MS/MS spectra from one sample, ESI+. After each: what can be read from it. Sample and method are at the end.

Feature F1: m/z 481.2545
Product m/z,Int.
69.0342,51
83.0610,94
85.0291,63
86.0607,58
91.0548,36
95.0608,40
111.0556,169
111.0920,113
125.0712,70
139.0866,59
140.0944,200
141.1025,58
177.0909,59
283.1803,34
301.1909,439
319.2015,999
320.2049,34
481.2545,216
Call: Ranked ion formulas (unconfirmed): C24H37N2O8+ (score 0.84, explains 93%). If C24H37N2O8+: fragments: 319.2015 C18H27N2O3+, 301.1909 C18H25N2O2+, 125.0712 C6H9N2O+, 111.0920 C6H11N2+, 111.0556 C5H7N2O+, 83.0610 C4H7N2+. Neutral losses: C6H10O5 to 319.2015, C6H12O6 to 301.1909. CE 27.5.

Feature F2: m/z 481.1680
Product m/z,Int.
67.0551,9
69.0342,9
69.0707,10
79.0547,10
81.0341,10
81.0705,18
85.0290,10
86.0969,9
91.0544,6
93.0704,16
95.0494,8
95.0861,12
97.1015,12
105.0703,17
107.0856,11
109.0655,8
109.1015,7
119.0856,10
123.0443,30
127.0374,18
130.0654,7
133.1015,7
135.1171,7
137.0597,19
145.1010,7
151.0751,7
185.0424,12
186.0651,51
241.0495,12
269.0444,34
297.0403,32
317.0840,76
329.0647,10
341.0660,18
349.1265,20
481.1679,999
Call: Neutral losses: C5H8O4 to 349.1265. Small ions: 123.0443 C7H7O2+, 107.0856 C8H11+, 105.0703 C8H9+, 97.1015 C7H13+, 95.0861 C7H11+, 93.0704 C7H9+, 81.0705 C6H9+, 79.0547 C6H7+. CE 27.5.

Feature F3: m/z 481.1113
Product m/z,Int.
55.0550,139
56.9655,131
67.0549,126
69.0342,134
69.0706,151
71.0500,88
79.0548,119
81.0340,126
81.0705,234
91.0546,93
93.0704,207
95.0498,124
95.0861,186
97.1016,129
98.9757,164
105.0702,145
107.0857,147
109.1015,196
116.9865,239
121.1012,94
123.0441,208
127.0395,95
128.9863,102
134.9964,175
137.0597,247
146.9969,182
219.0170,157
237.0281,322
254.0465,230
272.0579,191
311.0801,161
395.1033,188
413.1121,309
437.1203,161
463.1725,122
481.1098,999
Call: Small ions: 123.0441 C7H7O2+, 109.1015 C8H13+, 107.0857 C8H11+, 105.0702 C8H9+, 97.1016 C7H13+, 95.0861 C7H11+, 93.0704 C7H9+, 81.0705 C6H9+. CE 27.5.

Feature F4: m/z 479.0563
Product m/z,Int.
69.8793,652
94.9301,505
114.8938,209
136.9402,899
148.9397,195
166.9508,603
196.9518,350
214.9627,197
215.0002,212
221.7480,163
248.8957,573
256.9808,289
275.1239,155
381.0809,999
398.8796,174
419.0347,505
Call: Reads as inorganic or metal-containing ion. CE 27.5.

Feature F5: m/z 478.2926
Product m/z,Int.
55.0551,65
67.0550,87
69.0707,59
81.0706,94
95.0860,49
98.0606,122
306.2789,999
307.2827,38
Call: Fragments: 306.2789 C20H36NO+, 98.0606 C5H8NO+, 81.0706 C6H9+, 69.0707 C5H9+, 67.0550 C5H7+, 55.0551 C4H7+. Likely GP-NAE 18:2, CCCCCC=CCC=CCCCCCCCC(=O)NCCOP(=O)(O)OCC(O)CO or a close isomer (C23H44NO7P, [M+H]+). Likely class: Glycerophospholipids. CE 27.5.
Possible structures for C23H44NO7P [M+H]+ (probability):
  GP-NAE 18:2, CCCCCC=CCC=CCCCCCCCC(=O)NCCOP(=O)(O)OCC(O)CO: 0.73
  none of these: 0.27

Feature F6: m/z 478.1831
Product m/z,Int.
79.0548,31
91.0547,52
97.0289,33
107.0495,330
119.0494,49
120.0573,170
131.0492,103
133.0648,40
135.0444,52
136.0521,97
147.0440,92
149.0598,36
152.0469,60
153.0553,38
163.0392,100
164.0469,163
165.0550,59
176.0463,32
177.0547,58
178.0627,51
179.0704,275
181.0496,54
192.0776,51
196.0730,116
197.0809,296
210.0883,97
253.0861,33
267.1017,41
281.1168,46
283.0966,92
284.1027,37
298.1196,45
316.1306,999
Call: Ranked ion formulas (unconfirmed): C25H29NNaO7+ (score 0.24, explains 93%). Neutral losses: C6H10O5 to 316.1306. Small ions: 107.0495 C7H7O+, 91.0547 C7H7+. CE 27.5.

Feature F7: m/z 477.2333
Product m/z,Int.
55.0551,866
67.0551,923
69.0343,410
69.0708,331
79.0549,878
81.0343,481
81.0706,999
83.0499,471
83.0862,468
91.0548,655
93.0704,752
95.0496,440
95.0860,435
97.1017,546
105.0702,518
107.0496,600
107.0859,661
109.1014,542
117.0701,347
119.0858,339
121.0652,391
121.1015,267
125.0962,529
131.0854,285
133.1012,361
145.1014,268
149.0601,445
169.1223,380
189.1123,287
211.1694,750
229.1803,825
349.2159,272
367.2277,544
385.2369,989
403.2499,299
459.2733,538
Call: C22H37O11+; most likely C22H36O11 as [M+H]+. No structure assigned. CE 27.5.

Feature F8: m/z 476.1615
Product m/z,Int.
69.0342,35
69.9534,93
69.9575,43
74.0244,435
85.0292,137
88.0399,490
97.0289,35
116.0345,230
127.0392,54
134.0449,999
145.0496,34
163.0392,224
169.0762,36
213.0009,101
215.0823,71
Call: Small ions: 127.0392 C6H7O3+, 116.0345 C4H6NO3+, 88.0399 C3H6NO2+. CE 27.5.

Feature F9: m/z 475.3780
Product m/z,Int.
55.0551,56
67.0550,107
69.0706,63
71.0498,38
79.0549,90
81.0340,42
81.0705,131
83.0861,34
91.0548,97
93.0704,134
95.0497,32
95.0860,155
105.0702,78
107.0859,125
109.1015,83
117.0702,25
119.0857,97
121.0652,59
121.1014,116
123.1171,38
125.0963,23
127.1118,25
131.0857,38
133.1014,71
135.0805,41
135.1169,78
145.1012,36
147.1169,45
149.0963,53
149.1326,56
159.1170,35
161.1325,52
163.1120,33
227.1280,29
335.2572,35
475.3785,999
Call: Ion formula probably C30H51O4+. CE 27.5.

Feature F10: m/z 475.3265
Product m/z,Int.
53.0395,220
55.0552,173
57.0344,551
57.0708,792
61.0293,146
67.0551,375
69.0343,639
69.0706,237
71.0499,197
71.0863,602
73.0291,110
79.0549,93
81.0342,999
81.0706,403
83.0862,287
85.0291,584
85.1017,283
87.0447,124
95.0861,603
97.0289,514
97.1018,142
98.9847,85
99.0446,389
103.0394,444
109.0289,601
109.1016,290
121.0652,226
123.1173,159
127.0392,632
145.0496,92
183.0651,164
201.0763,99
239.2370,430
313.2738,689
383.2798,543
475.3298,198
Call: Neutral losses: C6H10O5 to 313.2738. Small ions: 127.0392 C6H7O3+, 109.1016 C8H13+, 109.0289 C6H5O2+, 103.0394 C4H7O3+, 99.0446 C5H7O2+, 97.0289 C5H5O2+, 95.0861 C7H11+, 85.0291 C4H5O2+. CE 27.5.

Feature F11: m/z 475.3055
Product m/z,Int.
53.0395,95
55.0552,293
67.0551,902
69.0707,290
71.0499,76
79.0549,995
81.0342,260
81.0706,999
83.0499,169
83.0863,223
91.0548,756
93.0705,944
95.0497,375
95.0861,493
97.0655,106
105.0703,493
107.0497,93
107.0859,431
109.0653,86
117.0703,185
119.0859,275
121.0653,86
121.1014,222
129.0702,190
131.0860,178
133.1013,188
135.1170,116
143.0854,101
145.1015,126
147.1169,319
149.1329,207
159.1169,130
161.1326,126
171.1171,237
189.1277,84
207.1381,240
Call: Ion formula probably C28H43O6+. CE 27.5.

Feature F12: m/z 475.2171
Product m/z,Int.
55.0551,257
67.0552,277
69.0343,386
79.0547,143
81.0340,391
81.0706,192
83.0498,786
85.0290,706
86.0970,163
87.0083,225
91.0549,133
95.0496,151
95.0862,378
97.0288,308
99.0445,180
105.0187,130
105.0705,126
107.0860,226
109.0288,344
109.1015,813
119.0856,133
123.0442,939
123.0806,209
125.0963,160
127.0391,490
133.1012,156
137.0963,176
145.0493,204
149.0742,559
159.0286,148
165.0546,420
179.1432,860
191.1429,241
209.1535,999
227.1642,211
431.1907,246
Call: Small ions: 127.0391 C6H7O3+, 123.0442 C7H7O2+, 109.1015 C8H13+, 109.0288 C6H5O2+, 95.0862 C7H11+, 85.0290 C4H5O2+, 83.0498 C5H7O+, 81.0340 C5H5O+. CE 27.5.

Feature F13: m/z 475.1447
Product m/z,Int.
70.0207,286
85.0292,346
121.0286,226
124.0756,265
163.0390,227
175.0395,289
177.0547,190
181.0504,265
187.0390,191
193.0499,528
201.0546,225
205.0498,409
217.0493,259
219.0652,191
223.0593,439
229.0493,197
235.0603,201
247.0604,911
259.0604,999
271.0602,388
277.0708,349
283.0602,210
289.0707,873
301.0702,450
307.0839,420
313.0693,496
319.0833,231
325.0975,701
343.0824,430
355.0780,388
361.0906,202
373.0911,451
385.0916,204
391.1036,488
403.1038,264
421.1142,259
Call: [M+H]+ of C20H26O13; a weak lead is CC(=O)c1c(O)c(C2OC(CO)C(O)C(O)C2O)c(O)c2c1OC1(C2)OC(CO)C(O)C1O or something close to it. CE 27.5.
Possible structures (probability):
  CC(=O)c1c(O)c(C2OC(CO)C(O)C(O)C2O)c(O)c2c1OC1(C2)OC(CO)C(O)C1O as [M+H]+: 0.29
  CC(=O)c1c(O)c(C2OC(CO)C(O)C(O)C2O)c(O)c(C2OC(CO)C(O)C(O)C2O)c1O as [M+H-H2O]+: 0.17
  none of these: 0.54

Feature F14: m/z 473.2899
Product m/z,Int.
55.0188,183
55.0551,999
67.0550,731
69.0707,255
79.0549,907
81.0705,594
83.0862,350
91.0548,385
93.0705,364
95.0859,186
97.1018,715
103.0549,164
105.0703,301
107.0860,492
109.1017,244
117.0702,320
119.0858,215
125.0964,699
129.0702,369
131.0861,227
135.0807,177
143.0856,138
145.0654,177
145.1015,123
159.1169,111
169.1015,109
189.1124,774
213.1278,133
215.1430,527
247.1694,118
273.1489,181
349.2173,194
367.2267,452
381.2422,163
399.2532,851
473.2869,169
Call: Ion formula probably C28H41O6+. CE 27.5.

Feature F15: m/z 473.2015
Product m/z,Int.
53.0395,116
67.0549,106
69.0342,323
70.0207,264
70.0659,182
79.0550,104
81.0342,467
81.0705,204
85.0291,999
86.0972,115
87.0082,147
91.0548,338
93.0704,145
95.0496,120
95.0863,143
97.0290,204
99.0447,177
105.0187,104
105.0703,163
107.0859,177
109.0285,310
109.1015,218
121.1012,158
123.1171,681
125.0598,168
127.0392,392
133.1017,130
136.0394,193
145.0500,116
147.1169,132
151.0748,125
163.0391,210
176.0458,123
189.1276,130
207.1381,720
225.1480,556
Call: Small ions: 127.0392 C6H7O3+, 123.1171 C9H15+, 109.1015 C8H13+, 109.0285 C6H5O2+, 99.0447 C5H7O2+, 97.0290 C5H5O2+, 91.0548 C7H7+, 85.0291 C4H5O2+. CE 27.5.

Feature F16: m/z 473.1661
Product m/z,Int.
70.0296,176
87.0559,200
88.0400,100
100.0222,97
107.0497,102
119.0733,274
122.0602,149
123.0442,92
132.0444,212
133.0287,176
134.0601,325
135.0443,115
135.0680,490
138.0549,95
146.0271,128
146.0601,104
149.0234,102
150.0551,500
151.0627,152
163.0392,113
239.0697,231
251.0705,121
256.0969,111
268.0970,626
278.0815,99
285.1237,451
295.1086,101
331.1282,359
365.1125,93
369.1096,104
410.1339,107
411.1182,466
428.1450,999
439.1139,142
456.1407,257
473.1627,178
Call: Ranked ion formulas (unconfirmed): C25H30ClN2O3S+ (score 0.11, explains 88%). Neutral losses: NH3 to 456.1407, CH3NO to 428.1450. Small ions: 138.0549 C7H8NO2+, 123.0442 C7H7O2+, 122.0602 C7H8NO+, 107.0497 C7H7O+, 87.0559 C3H7N2O+. CE 27.5.

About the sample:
Source given for the study: Artocarpus heterophyllus
Instrument: Q Exactive
Study: Reference metabolome of Artocarpus heterophyllus, several tissues, redundant spectra removed
